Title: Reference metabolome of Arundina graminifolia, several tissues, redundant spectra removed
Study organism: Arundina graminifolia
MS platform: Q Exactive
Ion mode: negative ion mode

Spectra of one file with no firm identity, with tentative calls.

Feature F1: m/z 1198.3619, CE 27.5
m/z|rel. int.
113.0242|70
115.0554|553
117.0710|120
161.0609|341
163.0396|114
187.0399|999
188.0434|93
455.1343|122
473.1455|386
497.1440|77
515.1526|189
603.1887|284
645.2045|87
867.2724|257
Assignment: Small ions: 117.0710 C9H9-, 115.0554 C9H7-, 113.0242 C5H5O3-.

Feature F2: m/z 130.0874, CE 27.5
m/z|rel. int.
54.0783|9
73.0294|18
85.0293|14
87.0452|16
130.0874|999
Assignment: C6H12NO2-; most likely C6H13NO2 as [M-H]-. No structure assigned.
Assigned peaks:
- 130.0874: C6H12NO2- (precursor)
- 87.0452: C4H7O2- loss of C2H5N
- 85.0293: C4H5O2- loss of C2H7N
- 73.0294: C3H5O2- loss of C3H7N

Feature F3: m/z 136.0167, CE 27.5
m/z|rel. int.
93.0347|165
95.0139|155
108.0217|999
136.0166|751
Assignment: Mass differences fit CO to 108.0217. Small ions: 95.0139 C5H3O2-.

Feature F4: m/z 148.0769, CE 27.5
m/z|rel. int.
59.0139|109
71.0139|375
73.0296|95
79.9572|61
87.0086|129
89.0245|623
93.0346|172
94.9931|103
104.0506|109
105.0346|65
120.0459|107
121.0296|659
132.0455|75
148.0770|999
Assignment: Tentative composition C9H10NO-. Some main peaks are unassigned, so the spectrum may be mixed.

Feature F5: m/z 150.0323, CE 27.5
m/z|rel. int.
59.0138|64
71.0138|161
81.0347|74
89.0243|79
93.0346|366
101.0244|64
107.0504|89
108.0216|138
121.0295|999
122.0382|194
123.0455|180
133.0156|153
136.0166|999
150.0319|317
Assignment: Mass differences fit CO to 122.0382, C2H2O to 108.0216. Small ions: 93.0346 C6H5O-, 81.0347 C5H5O-, 71.0138 C3H3O2-, 59.0138 C2H3O2-. Possible markers: 93.0346 (phenolate).

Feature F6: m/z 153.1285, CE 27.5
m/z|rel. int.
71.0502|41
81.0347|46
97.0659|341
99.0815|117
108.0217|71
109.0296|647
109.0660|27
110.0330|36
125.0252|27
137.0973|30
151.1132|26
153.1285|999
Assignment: C10H17O-; most likely C10H18O as [M-H]-. No structure assigned.

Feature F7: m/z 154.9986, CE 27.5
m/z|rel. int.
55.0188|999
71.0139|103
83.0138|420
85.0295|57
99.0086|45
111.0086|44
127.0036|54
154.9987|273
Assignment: Tentative composition C6H3O5-. The call may need more than this one scan.
Assigned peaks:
- 154.9987: C6H3O5- (precursor)
- 127.0036: C5H3O4- loss of CO
- 111.0086: C5H3O3- loss of CO2
- 99.0086: C4H3O3- loss of C2O2
- 83.0138: C4H3O2- loss of C2O3
- 71.0139: C3H3O2- loss of C3O3
- 55.0188: C3H3O- loss of C3O4

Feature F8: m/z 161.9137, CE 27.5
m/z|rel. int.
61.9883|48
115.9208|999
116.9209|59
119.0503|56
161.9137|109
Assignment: Likely inorganic or metal-containing ion.

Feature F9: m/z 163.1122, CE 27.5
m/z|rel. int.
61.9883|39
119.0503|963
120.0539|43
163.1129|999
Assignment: C11H15O-; most likely C11H16O as [M-H]-. No structure assigned.
Assigned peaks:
- 163.1129: C11H15O- (precursor)
- 119.0503: C8H7O- loss of C3H8

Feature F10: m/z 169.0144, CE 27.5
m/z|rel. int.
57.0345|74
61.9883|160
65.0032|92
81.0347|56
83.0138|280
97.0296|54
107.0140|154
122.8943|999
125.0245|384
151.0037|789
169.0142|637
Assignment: Composition C7H5O5-; not identified further.
Assigned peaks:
- 169.0142: C7H5O5- (precursor)
- 125.0245: C6H5O3- loss of CO2
- 97.0296: C5H5O2- loss of C2O3
- 83.0138: C4H3O2- loss of C3H2O3
- 81.0347: C5H5O- loss of C2O4
- 65.0032: C4HO-

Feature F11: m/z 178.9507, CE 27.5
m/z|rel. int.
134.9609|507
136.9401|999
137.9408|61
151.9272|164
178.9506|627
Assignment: Likely inorganic or metal-containing ion.

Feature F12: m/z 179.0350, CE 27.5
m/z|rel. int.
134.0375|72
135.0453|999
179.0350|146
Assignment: Likely Caffeic acid, O=C(O)C=Cc1ccc(O)c(O)c1 (C9H8O4, [M-H]-). Likely class: Cinnamic acids and derivatives.
Assigned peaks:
- 179.0350: C9H7O4- (precursor)
- 135.0453: C8H7O2- loss of CO2
Candidates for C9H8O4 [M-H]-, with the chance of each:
- Caffeic acid, O=C(O)C=Cc1ccc(O)c(O)c1 87%
- something else 13%

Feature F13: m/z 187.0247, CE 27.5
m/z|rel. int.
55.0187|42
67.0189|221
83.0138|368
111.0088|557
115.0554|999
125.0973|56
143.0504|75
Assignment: C7H7O6-; most likely C7H8O6 as [M-H]-. No structure assigned.
Assigned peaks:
- 111.0088: C5H3O3- loss of C2H4O3
- 83.0138: C4H3O2-
- 67.0189: C4H3O-
- 55.0187: C3H3O-

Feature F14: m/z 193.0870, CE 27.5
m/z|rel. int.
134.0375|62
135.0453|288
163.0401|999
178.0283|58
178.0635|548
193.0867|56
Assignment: [M-H]- of C11H14O3; best candidate, uncertain: Methoxyeugenol, C=CCc1cc(OC)c(O)c(OC)c1. Likely class: Phenols.
Assigned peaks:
- 193.0867: C11H13O3- (precursor)
- 178.0635: C10H10O3-•
- 163.0401: C9H7O3- loss of C2H6
- 135.0453: C8H7O2- loss of C3H6O
Candidates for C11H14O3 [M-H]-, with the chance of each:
- Methoxyeugenol, C=CCc1cc(OC)c(O)c(OC)c1 64%
- COc1c(C(C)C)ccc(O)cc1=O 4%
- something else 32%

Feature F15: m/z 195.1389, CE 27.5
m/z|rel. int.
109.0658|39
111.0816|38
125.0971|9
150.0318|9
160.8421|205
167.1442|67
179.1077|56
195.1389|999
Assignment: Composition C12H19O2-; not identified further.

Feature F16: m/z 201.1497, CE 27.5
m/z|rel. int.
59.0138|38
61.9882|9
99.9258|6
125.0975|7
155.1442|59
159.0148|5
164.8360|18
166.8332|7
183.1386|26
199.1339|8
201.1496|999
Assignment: Formula candidates: C11H21O3-, score 0.94. Under C11H21O3-: fragment formulas: 183.1386 C11H19O2-, 155.1442 C10H19O-, 125.0975 C8H13O-, 59.0138 C2H3O2-. Mass differences fit H2O to 183.1386, CH2O2 to 155.1442.

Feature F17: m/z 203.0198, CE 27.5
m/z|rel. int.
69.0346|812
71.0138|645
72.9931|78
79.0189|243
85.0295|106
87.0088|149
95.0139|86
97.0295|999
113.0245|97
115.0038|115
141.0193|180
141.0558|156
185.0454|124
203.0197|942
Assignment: [M-H]- of C7H8O7; best candidate, uncertain: Daucic acid, O=C(O)C1=CC(O)C(O)C(C(=O)O)O1.
Assigned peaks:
- 203.0197: C7H7O7- (precursor)
- 141.0193: C6H5O4- loss of CH2O3
- 115.0038: C4H3O4- loss of C3H4O3
- 113.0245: C5H5O3- loss of C2H2O4
- 97.0295: C5H5O2-
- 95.0139: C5H3O2-
- 87.0088: C3H3O3-
- 85.0295: C4H5O2-
- 79.0189: C5H3O-
- 72.9931: C2HO3-
- 71.0138: C3H3O2-
- 69.0346: C4H5O-
Candidates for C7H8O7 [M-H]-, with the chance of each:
- Daucic acid, O=C(O)C1=CC(O)C(O)C(C(=O)O)O1 62%
- O=C(O)CC(O)C1OC(=O)C(O)=C1O 4%
- something else 34%

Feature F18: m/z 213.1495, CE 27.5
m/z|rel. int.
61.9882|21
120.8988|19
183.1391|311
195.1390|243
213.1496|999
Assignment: C12H21O3-; most likely C12H22O3 as [M-H]-. No structure assigned.
Assigned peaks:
- 213.1496: C12H21O3- (precursor)
- 195.1390: C12H19O2- loss of H2O
- 183.1391: C11H19O2- loss of CH2O

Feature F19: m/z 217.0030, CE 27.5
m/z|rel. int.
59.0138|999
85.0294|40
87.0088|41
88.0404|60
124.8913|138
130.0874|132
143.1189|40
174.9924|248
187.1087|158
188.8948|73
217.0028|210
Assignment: Mass differences fit C2H2O to 174.9924. Small ions: 59.0138 C2H3O2-.

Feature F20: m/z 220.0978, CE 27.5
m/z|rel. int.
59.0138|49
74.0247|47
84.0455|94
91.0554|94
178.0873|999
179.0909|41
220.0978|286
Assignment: Likely 2-(acetylamino)-4-phenylbutanoic acid, CC(=O)NC(CCc1ccccc1)C(=O)O (C12H15NO3, [M-H]-).
Assigned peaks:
- 220.0978: C12H14NO3- (precursor)
- 178.0873: C10H12NO2- loss of C2H2O
- 91.0554: C7H7- from *Cc1ccccc1
- 84.0455: C4H6NO-
- 74.0247: C2H4NO2- glycinate
- 59.0138: C2H3O2- acetate or sugar cross-ring ion
Candidates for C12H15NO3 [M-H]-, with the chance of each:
- 2-(acetylamino)-4-phenylbutanoic acid, CC(=O)NC(CCc1ccccc1)C(=O)O 71%
- something else 29%

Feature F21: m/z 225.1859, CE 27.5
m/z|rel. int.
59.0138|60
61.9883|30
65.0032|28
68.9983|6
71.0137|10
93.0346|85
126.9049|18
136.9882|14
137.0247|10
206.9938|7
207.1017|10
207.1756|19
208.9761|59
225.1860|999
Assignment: Tentative composition C14H25O2-. The call may need more than this one scan.
Assigned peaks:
- 225.1860: C14H25O2- (precursor)
- 207.1756: C14H23O- loss of H2O
- 93.0346: C6H5O-
- 71.0137: C3H3O2-
- 68.9983: C3HO2-
- 65.0032: C4HO-
- 59.0138: C2H3O2-

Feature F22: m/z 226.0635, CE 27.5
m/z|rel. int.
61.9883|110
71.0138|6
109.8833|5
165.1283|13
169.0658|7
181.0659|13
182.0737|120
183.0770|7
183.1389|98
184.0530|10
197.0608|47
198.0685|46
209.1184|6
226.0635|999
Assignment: Mass differences fit CO to 198.0685, CO2 to 182.0737. Small ions: 71.0138 C3H3O2-.

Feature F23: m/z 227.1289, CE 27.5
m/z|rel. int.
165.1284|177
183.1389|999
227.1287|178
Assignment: A weak lead: FA 12:2;O2, C12H20O4, [M-H]-.
Assigned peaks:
- 227.1287: C12H19O4- (precursor)
- 183.1389: C11H19O2- loss of CO2
- 165.1284: C11H17O- loss of CH2O3

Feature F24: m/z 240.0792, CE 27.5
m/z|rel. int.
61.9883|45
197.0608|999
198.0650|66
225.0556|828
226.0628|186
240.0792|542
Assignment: Likely metal adduct ion.

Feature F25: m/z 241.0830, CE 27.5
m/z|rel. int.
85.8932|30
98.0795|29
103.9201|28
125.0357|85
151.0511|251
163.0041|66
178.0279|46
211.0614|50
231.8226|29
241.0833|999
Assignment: [M-H]- of C10H14N2O5; best candidate, uncertain: Thymidine, Cc1cn(C2CC(O)C(CO)O2)c(=O)[nH]c1=O.
Assigned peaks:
- 241.0833: C10H13N2O5- (precursor)
- 178.0279: C9H6O4-•
- 151.0511: C7H7N2O2- loss of C3H6O3
- 125.0357: C5H5N2O2-
Candidates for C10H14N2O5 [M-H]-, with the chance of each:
- Thymidine, Cc1cn(C2CC(O)C(CO)O2)c(=O)[nH]c1=O 53%
- Cc1c[nH]c(=O)n(C2CC(O)C(CO)O2)c1=O 8%
- Cc1cn(C2CC(O)(CO)CO2)c(=O)[nH]c1=O 6%
- Cc1cn(C2COC(CO)OC2)c(=O)[nH]c1=O 4%
- Cn1cc(C2CC(O)C(CO)O2)c(O)nc1=O 4%
- something else 25%

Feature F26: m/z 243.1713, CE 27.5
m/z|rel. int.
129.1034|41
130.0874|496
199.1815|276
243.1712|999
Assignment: C12H23N2O3-; most likely C12H24N2O3 as [M-H]-. No structure assigned.
Assigned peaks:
- 243.1712: C12H23N2O3- (precursor)
- 199.1815: C11H23N2O- loss of CO2
- 130.0874: C6H12NO2-
- 129.1034: C6H13N2O-
Candidates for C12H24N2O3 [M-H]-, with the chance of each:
- Leucylleucine, CC(C)CC(N)C(=O)NC(CC(C)C)C(=O)O 30%
- H-Leu-Ile-OH, CCC(C)C(NC(=O)C(N)CC(C)C)C(=O)O 13%
- H-Ile-Leu-OH, CCC(C)C(N)C(=O)NC(CC(C)C)C(=O)O 5%
- Isoleucylisoleucine, CCC(C)C(N)C(=O)NC(C(=O)O)C(C)CC 4%
- something else 48%

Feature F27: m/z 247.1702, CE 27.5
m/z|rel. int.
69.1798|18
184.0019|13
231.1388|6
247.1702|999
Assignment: Tentative composition C16H23O2-.

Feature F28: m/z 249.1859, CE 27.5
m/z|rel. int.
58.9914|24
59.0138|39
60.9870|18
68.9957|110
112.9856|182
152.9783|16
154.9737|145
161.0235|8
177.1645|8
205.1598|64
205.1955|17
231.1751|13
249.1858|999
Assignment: C16H25O2-; most likely C16H26O2 as [M-H]-. No structure assigned.

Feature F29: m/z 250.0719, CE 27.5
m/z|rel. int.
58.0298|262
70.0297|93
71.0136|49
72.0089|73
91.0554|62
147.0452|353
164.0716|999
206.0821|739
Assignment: Likely n-carboxyacetyl-d-phenylalanine, O=C(O)CC(=O)NC(Cc1ccccc1)C(=O)O (C12H13NO5, [M-H]-). Likely class: Carboxylic acids and derivatives.
Assigned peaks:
- 206.0821: C11H12NO3- loss of CO2
- 164.0716: C9H10NO2- from *NC(Cc1ccccc1)C(=O)O
- 147.0452: C9H7O2- from *C(Cc1ccccc1)C(=O)O
- 91.0554: C7H7- from *Cc1ccccc1
- 72.0089: C2H2NO2-
- 71.0136: C3H3O2-
- 70.0297: C3H4NO-
- 58.0298: C2H4NO-
Candidates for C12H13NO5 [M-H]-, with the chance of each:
- n-carboxyacetyl-d-phenylalanine, O=C(O)CC(=O)NC(Cc1ccccc1)C(=O)O 71%
- something else 29%
